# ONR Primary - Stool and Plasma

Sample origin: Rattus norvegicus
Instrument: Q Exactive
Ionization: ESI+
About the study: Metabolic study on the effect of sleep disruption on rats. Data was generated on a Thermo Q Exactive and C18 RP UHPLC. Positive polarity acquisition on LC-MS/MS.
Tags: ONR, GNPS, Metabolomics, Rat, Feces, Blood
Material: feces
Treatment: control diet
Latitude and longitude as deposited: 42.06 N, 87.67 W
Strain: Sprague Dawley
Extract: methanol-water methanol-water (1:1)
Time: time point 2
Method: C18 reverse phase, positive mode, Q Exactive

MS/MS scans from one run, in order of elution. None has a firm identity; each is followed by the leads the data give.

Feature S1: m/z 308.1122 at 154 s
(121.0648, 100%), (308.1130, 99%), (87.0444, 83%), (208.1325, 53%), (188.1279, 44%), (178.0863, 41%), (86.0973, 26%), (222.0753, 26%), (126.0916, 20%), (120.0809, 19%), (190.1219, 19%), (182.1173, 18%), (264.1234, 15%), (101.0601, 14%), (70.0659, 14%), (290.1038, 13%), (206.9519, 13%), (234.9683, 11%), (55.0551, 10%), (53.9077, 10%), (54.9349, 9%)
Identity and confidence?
Best ion formula, uncertain: C15H18NO6+.
Peak assignments: 55.0551: C4H7+; 70.0659: C4H8N+; 86.0973: C5H12N+; 87.0444: C4H7O2+; 101.0601: C5H9O2+; 120.0809: C8H10N+; 121.0648: C8H9O+; 126.0916: C7H12NO+; 178.0863: C10H12NO2+; 190.1219: C12H16NO+; 208.1325: C12H18NO2+ loss of C3O4; 264.1234: C14H18NO4+ loss of CO2; 308.1130: precursor

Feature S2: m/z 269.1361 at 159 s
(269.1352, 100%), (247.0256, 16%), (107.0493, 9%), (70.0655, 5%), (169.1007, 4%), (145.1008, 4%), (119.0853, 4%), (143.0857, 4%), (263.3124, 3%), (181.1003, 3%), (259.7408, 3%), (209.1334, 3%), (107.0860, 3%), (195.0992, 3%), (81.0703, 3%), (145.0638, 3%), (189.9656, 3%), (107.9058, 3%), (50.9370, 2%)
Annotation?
Fragments with one fitting formula: 145.1008 C11H13+, 143.0857 C11H11+, 119.0853 C9H11+, 107.0860 C8H11+, 81.0703 C6H9+, 70.0655 C4H8N+. Often a marker: 70.0655 (proline immonium); isomers are possible. Formula: undetermined. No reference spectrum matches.

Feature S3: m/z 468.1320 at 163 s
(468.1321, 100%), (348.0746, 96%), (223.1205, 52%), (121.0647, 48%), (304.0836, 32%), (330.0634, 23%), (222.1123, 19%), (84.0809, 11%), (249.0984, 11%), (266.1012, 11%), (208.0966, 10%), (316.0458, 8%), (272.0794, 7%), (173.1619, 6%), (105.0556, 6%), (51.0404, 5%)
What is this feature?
Fragments with one fitting formula: 121.0647 C8H9O+, 84.0809 C5H10N+. Formula: undetermined. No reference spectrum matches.

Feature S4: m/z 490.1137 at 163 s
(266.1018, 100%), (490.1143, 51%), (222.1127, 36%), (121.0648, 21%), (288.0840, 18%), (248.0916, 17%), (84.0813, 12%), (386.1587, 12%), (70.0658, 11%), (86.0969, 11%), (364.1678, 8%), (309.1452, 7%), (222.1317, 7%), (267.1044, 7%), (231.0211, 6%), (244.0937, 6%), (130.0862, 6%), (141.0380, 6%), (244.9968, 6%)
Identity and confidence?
Fragments with one fitting formula: 130.0862 C6H12NO2+, 121.0648 C8H9O+, 86.0969 C5H12N+, 84.0813 C5H10N+. Formula: undetermined. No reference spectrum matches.

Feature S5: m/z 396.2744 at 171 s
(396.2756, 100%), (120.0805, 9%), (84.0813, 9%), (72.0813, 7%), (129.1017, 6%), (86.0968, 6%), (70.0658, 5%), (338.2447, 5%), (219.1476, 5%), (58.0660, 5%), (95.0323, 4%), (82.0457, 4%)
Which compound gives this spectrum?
Best ion formula, uncertain: C22H38NO5+.
Peak assignments: 58.0660: C3H8N+; 70.0658: C4H8N+; 72.0813: C4H10N+; 84.0813: C5H10N+; 86.0968: C5H12N+; 120.0805: C8H10N+; 338.2447: C20H34O4+•; 396.2756: precursor

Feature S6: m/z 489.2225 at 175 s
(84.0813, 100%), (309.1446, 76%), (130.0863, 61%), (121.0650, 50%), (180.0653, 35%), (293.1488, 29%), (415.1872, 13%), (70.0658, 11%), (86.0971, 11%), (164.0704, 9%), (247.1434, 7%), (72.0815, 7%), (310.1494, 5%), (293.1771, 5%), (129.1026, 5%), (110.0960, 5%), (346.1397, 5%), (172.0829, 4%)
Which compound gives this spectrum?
Fragments with one fitting formula: 130.0863 C6H12NO2+, 121.0650 C8H9O+, 84.0813 C5H10N+. Often a marker: 84.0813 (lysine or pipecolate immonium); isomers are possible. Formula: undetermined. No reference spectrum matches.

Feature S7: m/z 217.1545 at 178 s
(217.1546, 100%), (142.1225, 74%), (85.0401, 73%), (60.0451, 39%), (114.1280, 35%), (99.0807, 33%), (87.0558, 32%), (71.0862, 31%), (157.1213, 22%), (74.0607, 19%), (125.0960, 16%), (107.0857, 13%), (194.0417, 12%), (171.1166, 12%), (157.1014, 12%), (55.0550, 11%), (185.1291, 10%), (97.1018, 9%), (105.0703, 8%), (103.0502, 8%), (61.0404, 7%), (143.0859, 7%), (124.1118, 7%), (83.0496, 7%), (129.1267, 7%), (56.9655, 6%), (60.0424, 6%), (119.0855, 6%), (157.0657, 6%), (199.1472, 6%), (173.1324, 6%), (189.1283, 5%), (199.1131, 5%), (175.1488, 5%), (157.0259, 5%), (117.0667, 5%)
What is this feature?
Ion C10H21N2O3+, likely [M+H]+ of C10H20N2O3; structure open.
Peak assignments: 55.0550: C4H7+; 60.0451: C2H6NO+; 71.0862: C5H11+; 74.0607: C3H8NO+; 83.0496: C5H7O+; 85.0401: C3H5N2O+; 87.0558: C3H7N2O+; 97.1018: C7H13+; 99.0807: C6H11O+; 103.0502: C3H7N2O2+; 105.0703: C8H9+; 107.0857: C8H11+; 114.1280: C7H16N+; 117.0667: C4H9N2O2+; 119.0855: C9H11+ loss of CH10N2O3; 124.1118: C8H14N+ loss of C2H7NO3; 125.0960: C8H13O+ loss of C2H8N2O2; 129.1267: C8H17O+ loss of C2H4N2O2; 142.1225: C8H16NO+ loss of C2H5NO2; 185.1291: C9H17N2O2+ loss of CH4O; 217.1546: precursor

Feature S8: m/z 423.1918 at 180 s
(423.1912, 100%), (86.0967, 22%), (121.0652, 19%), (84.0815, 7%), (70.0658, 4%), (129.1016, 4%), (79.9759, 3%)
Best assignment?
Fragments with one fitting formula: 121.0652 C8H9O+, 86.0967 C5H12N+. Often a marker: 86.0967 (leucine or isoleucine immonium); isomers are possible. Formula: undetermined. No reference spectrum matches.

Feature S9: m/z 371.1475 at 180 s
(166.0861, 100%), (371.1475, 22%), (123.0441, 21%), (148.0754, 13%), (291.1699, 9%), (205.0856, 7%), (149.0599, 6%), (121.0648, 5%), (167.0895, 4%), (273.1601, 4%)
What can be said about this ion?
Fragments with one fitting formula: 148.0754 C9H10NO+, 123.0441 C7H7O2+. Formula: undetermined. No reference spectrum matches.

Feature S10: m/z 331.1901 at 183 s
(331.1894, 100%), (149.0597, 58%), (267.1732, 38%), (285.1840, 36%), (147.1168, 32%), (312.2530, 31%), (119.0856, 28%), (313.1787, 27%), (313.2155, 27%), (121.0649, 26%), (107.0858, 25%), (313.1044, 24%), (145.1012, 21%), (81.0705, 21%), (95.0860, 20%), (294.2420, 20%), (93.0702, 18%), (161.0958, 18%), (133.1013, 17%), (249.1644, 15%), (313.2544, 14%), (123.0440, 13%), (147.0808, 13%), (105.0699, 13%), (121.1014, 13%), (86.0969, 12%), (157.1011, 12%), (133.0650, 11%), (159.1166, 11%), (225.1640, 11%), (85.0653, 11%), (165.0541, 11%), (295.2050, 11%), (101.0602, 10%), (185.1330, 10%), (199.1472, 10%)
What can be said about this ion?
Losses from the precursor: C5H8O4 to 199.1472, C6H10O4 to 185.1330. Fragments with one fitting formula: 159.1166 C12H15+, 157.1011 C12H13+, 147.1168 C11H15+, 145.1012 C11H13+, 133.1013 C10H13+, 123.0440 C7H7O2+, 121.1014 C9H13+, 121.0649 C8H9O+, 119.0856 C9H11+, 107.0858 C8H11+, 105.0699 C8H9+, 101.0602 C5H9O2+, 95.0860 C7H11+, 93.0702 C7H9+, 86.0969 C5H12N+, 85.0653 C5H9O+, 81.0705 C6H9+. Often a marker: 86.0969 (leucine or isoleucine immonium); isomers are possible. Formula: undetermined. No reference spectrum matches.

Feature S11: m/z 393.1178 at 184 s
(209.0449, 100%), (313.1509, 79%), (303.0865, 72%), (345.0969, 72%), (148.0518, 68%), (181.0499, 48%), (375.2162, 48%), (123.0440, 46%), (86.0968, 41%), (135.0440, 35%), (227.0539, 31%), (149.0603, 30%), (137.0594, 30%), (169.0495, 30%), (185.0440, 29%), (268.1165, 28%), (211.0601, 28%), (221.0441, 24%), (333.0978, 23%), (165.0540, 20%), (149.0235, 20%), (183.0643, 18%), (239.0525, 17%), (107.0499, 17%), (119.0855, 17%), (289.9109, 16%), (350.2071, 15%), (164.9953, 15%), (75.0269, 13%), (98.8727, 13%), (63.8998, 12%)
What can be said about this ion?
Losses from the precursor: C2H4O2 to 333.0978. Fragments with one fitting formula: 123.0440 C7H7O2+, 119.0855 C9H11+, 86.0968 C5H12N+. Often a marker: 86.0968 (leucine or isoleucine immonium); isomers are possible. Formula: undetermined. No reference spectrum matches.

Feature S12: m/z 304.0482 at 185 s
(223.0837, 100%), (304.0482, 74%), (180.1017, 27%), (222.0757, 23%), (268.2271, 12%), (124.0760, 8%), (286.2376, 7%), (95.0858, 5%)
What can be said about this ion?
Candidate ion formulas, none certain: C11H14NO7S+, score 0.70. If right, neutral C11H13NO7S, [M+H]+. Under C11H14NO7S+: main product ions: 222.0757 C11H12NO4+, 180.1017 C10H14NO2+, 124.0760 C7H10NO+, 95.0858 C7H11+. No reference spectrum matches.

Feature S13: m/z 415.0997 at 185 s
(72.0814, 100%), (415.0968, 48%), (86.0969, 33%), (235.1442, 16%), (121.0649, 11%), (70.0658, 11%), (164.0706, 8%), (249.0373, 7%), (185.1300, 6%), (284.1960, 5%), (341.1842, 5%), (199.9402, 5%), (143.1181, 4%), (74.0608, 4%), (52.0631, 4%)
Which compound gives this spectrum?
Fragments with one fitting formula: 121.0649 C8H9O+, 86.0969 C5H12N+, 72.0814 C4H10N+. Often a marker: 86.0969 (leucine or isoleucine immonium); isomers are possible. Formula: undetermined. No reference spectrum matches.

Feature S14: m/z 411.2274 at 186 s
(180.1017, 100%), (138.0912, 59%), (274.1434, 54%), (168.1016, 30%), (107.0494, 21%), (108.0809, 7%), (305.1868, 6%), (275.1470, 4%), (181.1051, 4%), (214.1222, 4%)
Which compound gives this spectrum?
Ion C24H31N2O4+, likely [M+H]+ of C24H30N2O4; structure open.
Peak assignments: 107.0494: C7H7O+; 108.0809: C7H10N+; 138.0912: C8H12NO+; 168.1016: C9H14NO2+; 180.1017: C10H14NO2+; 214.1222: C14H16NO+; 274.1434: C16H20NO3+; 305.1868: C17H25N2O3+

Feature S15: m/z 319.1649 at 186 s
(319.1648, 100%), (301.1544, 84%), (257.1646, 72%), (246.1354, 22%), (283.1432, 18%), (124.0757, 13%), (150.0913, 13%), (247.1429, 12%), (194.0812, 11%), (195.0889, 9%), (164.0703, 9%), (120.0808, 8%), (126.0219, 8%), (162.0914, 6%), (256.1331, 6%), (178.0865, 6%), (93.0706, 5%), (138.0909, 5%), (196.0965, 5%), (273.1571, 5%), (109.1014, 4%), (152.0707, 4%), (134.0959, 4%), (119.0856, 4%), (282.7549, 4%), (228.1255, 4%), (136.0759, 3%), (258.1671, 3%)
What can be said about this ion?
Ion C17H23N2O4+, likely [M+H]+ of C17H22N2O4; structure open. A better scan would help confirm this.
Peak assignments: 93.0706: C7H9+; 109.1014: C8H13+; 119.0856: C9H11+; 120.0808: C8H10N+; 124.0757: C7H10NO+; 134.0959: C9H12N+; 136.0759: C8H10NO+; 138.0909: C8H12NO+; 150.0913: C9H12NO+; 152.0707: C8H10NO2+; 162.0914: C10H12NO+; 164.0703: C9H10NO2+; 178.0865: C10H12NO2+; 194.0812: C10H12NO3+; 195.0889: C10H13NO3+•; 196.0965: C10H14NO3+; 256.1331: C16H18NO2+ loss of CH5NO2; 257.1646: C16H21N2O+ loss of CH2O3; 301.1544: C17H21N2O3+ loss of H2O; 319.1648: precursor

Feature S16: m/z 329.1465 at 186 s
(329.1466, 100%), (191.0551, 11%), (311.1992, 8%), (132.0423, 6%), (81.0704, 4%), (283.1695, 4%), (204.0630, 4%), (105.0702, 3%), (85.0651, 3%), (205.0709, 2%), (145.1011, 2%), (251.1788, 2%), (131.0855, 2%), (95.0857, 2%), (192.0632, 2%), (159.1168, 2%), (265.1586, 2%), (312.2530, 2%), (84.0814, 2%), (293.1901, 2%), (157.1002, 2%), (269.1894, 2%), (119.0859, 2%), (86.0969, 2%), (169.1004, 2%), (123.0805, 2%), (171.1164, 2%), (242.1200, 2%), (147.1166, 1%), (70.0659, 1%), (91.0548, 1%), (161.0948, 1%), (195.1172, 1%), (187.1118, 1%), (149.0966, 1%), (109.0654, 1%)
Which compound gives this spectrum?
Best ion formula, uncertain: C16H22N2NaO4+.
Peak assignments: 70.0659: C4H8N+; 81.0704: C6H9+; 84.0814: C5H10N+; 85.0651: C5H9O+; 86.0969: C5H12N+; 91.0548: C7H7+; 95.0857: C7H11+; 105.0702: C8H9+; 109.0654: C7H9O+; 119.0859: C9H11+; 123.0805: C8H11O+; 131.0855: C10H11+; 132.0423: C6H7NNaO+; 145.1011: C11H13+; 147.1166: C11H15+; 149.0966: C10H13O+; 159.1168: C12H15+; 161.0948: C9H14NaO+; 169.1004: C13H13+; 171.1164: C13H15+; 187.1118: C13H15O+; 191.0551: C8H10NNaO3+•; 192.0632: C8H11NNaO3+; 195.1172: C15H15+; 204.0630: C9H11NNaO3+; 205.0709: C9H12NNaO3+•; 329.1466: precursor
